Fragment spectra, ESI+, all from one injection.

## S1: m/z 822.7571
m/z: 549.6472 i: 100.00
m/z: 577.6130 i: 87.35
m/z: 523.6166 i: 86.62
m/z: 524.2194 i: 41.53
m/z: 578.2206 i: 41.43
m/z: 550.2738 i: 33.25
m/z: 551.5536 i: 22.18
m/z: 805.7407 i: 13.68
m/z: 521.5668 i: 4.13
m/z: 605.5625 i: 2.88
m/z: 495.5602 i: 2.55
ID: Best ion formula, uncertain: C51H100NO6+. tR 27.8 min.

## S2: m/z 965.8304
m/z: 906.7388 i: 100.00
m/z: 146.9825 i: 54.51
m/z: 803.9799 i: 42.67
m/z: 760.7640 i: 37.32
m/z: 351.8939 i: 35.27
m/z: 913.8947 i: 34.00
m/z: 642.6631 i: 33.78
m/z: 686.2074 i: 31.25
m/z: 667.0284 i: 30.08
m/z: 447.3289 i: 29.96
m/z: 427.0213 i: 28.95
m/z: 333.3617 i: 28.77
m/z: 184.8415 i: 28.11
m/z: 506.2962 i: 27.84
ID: Best ion formula, uncertain: C61H109N2O6+. Another ion of the same compound would help confirm this. tR 27.7 min.

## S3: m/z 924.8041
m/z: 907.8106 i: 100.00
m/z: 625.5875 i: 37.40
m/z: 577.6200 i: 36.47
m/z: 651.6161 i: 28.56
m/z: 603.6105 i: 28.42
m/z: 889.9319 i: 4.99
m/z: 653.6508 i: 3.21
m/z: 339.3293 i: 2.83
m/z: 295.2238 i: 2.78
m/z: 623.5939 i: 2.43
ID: Best ion formula, uncertain: C59H106NO6+. tR 27.7 min.

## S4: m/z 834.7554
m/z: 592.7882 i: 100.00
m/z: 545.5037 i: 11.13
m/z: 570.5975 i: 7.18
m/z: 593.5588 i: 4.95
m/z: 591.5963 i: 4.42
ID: Best ion formula, uncertain: C52H100NO6+. This scan alone may not settle the call. Much of the strong signal is not assigned to this ion. tR 27.9 min.

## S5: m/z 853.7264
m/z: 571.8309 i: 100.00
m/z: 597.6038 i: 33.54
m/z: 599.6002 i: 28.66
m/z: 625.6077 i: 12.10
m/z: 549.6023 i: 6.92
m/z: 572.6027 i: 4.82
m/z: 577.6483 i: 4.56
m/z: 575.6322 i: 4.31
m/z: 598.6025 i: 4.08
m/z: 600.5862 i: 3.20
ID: Ion formula C53H98NaO6+; adduct and structure open. This scan alone may not settle the call. tR 27.8 min.

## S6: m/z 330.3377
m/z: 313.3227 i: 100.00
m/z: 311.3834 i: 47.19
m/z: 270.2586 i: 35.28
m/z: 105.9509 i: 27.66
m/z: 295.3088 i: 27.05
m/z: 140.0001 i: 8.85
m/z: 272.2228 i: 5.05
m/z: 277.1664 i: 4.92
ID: Best ion formula, uncertain: C20H44NO2+. Much of the strong signal is not assigned to this ion. tR 27.7 min.

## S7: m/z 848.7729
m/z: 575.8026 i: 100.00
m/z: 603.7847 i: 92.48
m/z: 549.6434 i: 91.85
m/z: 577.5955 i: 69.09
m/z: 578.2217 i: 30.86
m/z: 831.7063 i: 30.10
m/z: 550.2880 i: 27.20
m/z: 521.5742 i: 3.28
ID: Best ion formula, uncertain: C53H102NO6+. Much of the strong signal is not assigned to this ion. tR 27.8 min.

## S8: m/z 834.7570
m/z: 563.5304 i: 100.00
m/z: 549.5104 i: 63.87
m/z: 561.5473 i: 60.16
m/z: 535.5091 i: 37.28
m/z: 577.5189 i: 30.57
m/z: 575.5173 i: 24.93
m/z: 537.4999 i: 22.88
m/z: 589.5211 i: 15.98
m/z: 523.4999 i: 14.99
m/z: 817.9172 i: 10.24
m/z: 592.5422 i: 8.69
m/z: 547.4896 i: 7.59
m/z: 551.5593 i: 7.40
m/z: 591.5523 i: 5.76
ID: Best ion formula, uncertain: C52H100NO6+. tR 27.7 min.

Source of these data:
Species: Homo sapiens
Mass spectrometer: LTQ Orbitrap Velos
Preparation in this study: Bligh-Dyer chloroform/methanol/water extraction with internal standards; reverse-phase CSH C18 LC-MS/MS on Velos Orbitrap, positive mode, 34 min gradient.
Run details: strain: HEK293T; time: 48 h; treatment: viral protein NSP5 plasmid; material: cells
Title: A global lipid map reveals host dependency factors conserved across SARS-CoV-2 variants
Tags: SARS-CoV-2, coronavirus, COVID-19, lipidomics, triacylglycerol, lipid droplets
